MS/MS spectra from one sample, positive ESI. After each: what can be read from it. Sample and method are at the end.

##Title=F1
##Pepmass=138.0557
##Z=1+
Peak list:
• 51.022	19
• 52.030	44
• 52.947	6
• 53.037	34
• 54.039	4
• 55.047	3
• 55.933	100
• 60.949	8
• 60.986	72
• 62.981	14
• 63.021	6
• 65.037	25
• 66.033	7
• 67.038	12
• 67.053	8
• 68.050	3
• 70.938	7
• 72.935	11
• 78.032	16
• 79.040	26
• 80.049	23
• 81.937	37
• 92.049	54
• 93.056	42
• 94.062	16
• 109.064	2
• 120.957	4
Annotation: Ion formula C7H8NO2+; adduct and structure open. Some main peaks are unassigned, so the spectrum may be mixed. Observed at 6.8 min.

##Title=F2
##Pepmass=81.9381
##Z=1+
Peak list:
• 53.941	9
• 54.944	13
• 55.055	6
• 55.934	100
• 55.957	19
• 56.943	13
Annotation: Reads as inorganic or metal-containing ion. Observed at 6.8 min.

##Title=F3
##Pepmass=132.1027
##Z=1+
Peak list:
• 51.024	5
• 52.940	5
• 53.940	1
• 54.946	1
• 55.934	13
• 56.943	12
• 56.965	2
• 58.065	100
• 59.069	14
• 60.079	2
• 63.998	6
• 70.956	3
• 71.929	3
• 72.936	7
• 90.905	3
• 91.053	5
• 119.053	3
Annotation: C6H14NO2+; most likely C6H13NO2 as [M+H]+. No structure assigned. Observed at 6.8 min.
Peak assignments: 58.065 C3H8N+ (C3H6O2 lost); 51.024 C4H3+ (C2H11NO2 lost)

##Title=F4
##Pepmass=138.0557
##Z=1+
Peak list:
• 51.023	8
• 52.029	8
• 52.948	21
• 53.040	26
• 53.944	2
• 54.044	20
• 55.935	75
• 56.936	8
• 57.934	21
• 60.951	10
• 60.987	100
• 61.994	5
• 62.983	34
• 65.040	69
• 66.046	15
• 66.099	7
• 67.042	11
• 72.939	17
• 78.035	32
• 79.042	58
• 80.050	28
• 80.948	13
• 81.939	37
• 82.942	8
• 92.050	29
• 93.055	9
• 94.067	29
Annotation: Ion formula C7H8NO2+; adduct and structure open. This scan alone may not settle the call. Some main peaks are unassigned, so the spectrum may be mixed. Observed at 6.9 min.

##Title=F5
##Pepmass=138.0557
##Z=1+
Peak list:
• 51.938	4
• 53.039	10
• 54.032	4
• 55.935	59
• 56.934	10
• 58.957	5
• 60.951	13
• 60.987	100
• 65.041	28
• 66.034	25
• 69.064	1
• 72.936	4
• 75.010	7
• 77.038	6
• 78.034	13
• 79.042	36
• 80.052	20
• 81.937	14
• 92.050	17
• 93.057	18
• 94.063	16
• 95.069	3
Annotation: Ion formula C7H8NO2+; adduct and structure open. This scan alone may not settle the call. Some main peaks are unassigned, so the spectrum may be mixed. Observed at 6.9 min.

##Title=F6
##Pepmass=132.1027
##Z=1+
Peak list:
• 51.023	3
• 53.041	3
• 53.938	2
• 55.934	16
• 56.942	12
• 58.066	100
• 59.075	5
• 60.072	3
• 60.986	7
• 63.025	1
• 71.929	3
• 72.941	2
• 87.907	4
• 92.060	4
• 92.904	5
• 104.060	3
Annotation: C6H14NO2+; most likely C6H13NO2 as [M+H]+. No structure assigned. Observed at 6.8 min.
Peak assignments: 58.066 C3H8N+ (C3H6O2 lost)

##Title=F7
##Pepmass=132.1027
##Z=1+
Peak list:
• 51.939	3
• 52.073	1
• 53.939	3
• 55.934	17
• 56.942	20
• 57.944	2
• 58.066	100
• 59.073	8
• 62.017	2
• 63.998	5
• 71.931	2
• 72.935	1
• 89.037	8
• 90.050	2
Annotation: C6H14NO2+; most likely C6H13NO2 as [M+H]+. No structure assigned. Observed at 6.8 min.
Peak assignments: 58.066 C3H8N+ (C3H6O2 lost)

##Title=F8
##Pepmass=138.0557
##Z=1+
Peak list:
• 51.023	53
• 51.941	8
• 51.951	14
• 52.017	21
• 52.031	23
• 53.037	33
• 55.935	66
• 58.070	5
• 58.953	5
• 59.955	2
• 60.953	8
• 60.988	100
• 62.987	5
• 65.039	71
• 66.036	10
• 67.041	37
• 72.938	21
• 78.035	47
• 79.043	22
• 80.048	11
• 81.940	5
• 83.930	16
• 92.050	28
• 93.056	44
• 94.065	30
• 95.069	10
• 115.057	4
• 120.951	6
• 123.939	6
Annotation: Ion formula C7H8NO2+; adduct and structure open. Likely class: Pyridines and derivatives. This scan alone may not settle the call. Observed at 6.8 min.
Peak assignments: 94.065 C6H8N+ (CO2 lost); 92.050 C6H6N+ (CH2O2 lost); 78.035 C5H4N+ (C2H4O2 lost); 65.039 C5H5+ (C2H3NO2 lost); 51.023 C4H3+ (C3H5NO2 lost)

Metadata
Organism listed for the study: Marine sponges, algae and tunicates
Study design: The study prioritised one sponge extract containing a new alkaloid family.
Method: UPLC-QTOF MS/MS, Agilent 6545
Extract: n-BuOH partition of EtOH extract
Material: marine sponge n-BuOH extract
Dataset: Marine Specimens Lab
MassIVE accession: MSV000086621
